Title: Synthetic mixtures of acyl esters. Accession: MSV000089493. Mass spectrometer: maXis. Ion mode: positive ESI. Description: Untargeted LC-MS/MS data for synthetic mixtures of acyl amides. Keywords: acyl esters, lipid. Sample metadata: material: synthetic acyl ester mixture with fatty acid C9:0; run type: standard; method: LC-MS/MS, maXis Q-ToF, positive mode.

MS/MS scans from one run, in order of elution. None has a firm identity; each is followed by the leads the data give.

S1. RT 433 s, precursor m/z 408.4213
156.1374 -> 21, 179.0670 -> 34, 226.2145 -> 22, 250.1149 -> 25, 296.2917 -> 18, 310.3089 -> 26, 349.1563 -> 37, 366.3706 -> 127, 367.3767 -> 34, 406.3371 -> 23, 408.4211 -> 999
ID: Tentative composition C27H54NO+. This scan alone may not settle the call.

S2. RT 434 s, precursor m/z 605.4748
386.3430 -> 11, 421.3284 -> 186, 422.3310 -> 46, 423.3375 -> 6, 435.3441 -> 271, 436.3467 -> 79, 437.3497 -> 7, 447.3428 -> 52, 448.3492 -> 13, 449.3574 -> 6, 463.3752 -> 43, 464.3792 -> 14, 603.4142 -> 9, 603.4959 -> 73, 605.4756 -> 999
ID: Tentative composition C35H66NaO6+. This scan alone may not settle the call. (p = 0.66).
Fragment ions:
- 421.3284 C24H46NaO4+
- 435.3441 C25H48NaO4+
- 463.3752 C27H52NaO4+
- 605.4756 C35H66NaO6+ (precursor)

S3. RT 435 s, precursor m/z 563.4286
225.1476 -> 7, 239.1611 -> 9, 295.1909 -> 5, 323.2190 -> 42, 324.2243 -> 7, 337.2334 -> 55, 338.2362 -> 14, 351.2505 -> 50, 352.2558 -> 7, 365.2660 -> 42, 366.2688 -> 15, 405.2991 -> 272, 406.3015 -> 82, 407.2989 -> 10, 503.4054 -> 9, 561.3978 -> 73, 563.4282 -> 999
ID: Likely formula C32H60O6 ([M+Na]+, ion C32H60NaO6+).

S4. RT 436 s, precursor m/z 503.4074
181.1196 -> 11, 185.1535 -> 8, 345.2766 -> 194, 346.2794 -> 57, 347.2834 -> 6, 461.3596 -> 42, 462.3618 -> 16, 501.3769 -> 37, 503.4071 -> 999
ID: Likely formula C30H56O4 ([M+Na]+, ion C30H56NaO4+). (p = 0.84).
Fragment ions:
- 181.1196 C9H18NaO2+
- 185.1535 C11H21O2+
- 345.2766 C21H38NaO2+
- 461.3596 C27H50NaO4+ loss of C3H6
- 503.4071 C30H56NaO4+ (precursor)
Possible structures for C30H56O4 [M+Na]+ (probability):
- 0.07 CCCCOC(=O)C(CC(C)C)C(C)CC1CCC(CC)(OC(=O)C(CC(C)C)C(C)C)CC1
- 0.05 10-nonanoyloxyhenicos-11-enoic acid, CCCCCCCCCC=CC(CCCCCCCCC(=O)O)OC(=O)CCCCCCCC
- 0.88 something else

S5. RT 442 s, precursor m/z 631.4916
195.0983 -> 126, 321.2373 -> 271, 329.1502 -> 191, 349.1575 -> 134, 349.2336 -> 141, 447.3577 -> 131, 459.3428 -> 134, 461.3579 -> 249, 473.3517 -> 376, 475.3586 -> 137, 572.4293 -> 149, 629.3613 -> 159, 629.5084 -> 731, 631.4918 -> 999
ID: Tentative composition C37H68NaO6+. Another ion of the same compound would help confirm this.

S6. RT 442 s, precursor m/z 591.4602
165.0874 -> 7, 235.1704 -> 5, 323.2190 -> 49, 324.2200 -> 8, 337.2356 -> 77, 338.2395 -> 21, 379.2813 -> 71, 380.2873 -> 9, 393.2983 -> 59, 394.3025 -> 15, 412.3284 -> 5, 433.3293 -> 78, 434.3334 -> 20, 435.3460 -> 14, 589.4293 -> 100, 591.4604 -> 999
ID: Tentative composition C34H64NaO6+. (p = 0.55).
Fragment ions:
- 323.2190 C17H32NaO4+
- 337.2356 C18H34NaO4+
- 379.2813 C21H40NaO4+
- 393.2983 C22H42NaO4+
- 433.3293 C25H46NaO4+
- 591.4604 C34H64NaO6+ (precursor)
Possible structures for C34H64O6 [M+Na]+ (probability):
- 0.07 4,7-di(nonanoyloxy)heptyl nonanoate, CCCCCCCCC(=O)OCCCC(CCCOC(=O)CCCCCCCC)OC(=O)CCCCCCCC
- 0.93 something else

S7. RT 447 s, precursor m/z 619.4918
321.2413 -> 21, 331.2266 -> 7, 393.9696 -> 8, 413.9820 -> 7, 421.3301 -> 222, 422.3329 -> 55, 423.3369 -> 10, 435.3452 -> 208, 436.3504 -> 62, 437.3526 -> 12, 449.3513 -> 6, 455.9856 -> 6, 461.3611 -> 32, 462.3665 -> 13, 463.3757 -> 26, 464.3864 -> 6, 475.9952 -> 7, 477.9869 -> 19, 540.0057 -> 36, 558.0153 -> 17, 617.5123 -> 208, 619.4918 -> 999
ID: Tentative composition C36H68NaO6+. Another ion of the same compound would help confirm this. (p = 0.81).
Fragment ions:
- 321.2413 C20H33O3+
- 435.3452 C25H48NaO4+
- 461.3611 C27H50NaO4+
- 463.3757 C27H52NaO4+
- 619.4918 C36H68NaO6+ (precursor)

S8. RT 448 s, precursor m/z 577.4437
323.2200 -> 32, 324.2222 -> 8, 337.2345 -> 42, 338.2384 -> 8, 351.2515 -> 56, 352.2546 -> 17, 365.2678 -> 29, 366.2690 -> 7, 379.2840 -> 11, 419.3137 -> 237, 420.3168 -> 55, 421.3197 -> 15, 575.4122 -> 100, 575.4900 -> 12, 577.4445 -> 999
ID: Likely formula C33H62O6 ([M+Na]+, ion C33H62NaO6+). (p = 0.79).
Fragment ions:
- 323.2200 C17H32NaO4+
- 337.2345 C18H34NaO4+
- 351.2515 C19H36NaO4+
- 365.2678 C22H37O4+
- 379.2840 C23H39O4+
- 419.3137 C24H44NaO4+
- 577.4445 C33H62NaO6+ (precursor)

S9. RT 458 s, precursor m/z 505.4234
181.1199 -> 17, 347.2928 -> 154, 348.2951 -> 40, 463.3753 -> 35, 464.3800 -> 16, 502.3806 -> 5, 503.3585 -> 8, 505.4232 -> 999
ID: Likely formula C30H58O4 ([M+Na]+, ion C30H58NaO4+). Class: Fatty Acyls. (p = 0.78).
Fragment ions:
- 181.1199 C9H18NaO2+
- 347.2928 C21H40NaO2+
- 463.3753 C27H52NaO4+ loss of C3H6
- 505.4232 C30H58NaO4+ (precursor)
Possible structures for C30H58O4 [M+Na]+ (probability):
- 0.11 2-hydroxy docosanoic acid-C9:0, CCCCCCCCCCCCCCCCCCCC(OC(=O)CCCCCCCC)C(=O)O
- 0.09 9-nonanoyloxyhenicosanoic acid, CCCCCCCCCCCCC(CCCCCCCC(=O)O)OC(=O)CCCCCCCC
- 0.03 CCCCCCCCCCCC(CCCCCCCCC(=O)O)OC(=O)CCCCCCCC (in silico)
- 0.77 something else

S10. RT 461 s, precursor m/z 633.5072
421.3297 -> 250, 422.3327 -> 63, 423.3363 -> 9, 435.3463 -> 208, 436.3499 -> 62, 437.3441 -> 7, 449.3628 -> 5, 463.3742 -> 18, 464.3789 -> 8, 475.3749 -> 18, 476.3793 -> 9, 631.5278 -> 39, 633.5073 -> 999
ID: Tentative composition C37H70NaO6+. (p = 0.55).
Fragment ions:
- 435.3463 C27H47O4+
- 463.3742 C27H52NaO4+
- 475.3749 C28H52NaO4+
- 633.5073 C37H70NaO6+ (precursor)

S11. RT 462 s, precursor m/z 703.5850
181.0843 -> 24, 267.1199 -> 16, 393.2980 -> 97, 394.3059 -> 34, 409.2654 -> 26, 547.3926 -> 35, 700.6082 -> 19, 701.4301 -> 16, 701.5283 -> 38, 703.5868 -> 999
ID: Tentative composition C42H80NaO6+. Another ion of the same compound would help confirm this. (p = 0.56).
Fragment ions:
- 181.0843 C8H14NaO3+
- 267.1199 C12H20NaO5+
- 393.2980 C22H42NaO4+
- 703.5868 C42H80NaO6+ (precursor)

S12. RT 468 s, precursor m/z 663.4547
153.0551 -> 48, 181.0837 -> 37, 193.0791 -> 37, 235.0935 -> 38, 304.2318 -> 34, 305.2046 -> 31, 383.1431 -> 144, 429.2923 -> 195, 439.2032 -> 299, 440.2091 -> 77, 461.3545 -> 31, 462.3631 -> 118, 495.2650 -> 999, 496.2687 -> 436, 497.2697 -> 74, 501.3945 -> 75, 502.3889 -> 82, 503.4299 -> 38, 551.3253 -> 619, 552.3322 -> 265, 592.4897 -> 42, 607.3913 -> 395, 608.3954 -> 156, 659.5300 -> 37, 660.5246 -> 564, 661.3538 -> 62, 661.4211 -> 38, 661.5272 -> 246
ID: [M+H]+ of C42H63O4P, probably Tris(2,4-di-tert-butylphenyl)phosphate, CC(C)(C)c1ccc(OP(=O)(Oc2ccc(C(C)(C)C)cc2C(C)(C)C)Oc2ccc(C(C)(C)C)cc2C(C)(C)C)c(C(C)(C)C)c1.

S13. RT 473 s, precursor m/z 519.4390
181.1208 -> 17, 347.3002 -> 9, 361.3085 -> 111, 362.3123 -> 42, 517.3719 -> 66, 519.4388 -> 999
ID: Likely CCCCCCCCCCCCCCCCCCCC(OC(=O)CCCCCCCCC)C(=O)O or a close isomer (C31H60O4, [M+Na]+). Class: Fatty Acyls. Another ion of the same compound would help confirm this. (p = 0.84).
Fragment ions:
- 181.1208 C9H18NaO2+
- 361.3085 C22H42NaO2+
- 519.4388 C31H60NaO4+ (precursor)

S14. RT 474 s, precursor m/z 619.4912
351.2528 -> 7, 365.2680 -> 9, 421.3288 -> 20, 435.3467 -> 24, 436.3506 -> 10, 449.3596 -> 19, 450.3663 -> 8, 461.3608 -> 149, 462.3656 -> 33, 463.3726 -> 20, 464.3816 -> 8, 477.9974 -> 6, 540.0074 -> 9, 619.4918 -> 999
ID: Tentative composition C36H68NaO6+. (p = 0.74).
Fragment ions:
- 351.2528 C21H35O4+
- 365.2680 C22H37O4+
- 421.3288 C24H46NaO4+
- 435.3467 C27H47O4+
- 449.3596 C26H50NaO4+
- 461.3608 C27H50NaO4+
- 619.4918 C36H68NaO6+ (precursor)

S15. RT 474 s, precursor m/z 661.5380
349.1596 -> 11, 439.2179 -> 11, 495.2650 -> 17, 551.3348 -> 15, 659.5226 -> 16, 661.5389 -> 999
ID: Tentative composition C39H74NaO6+.
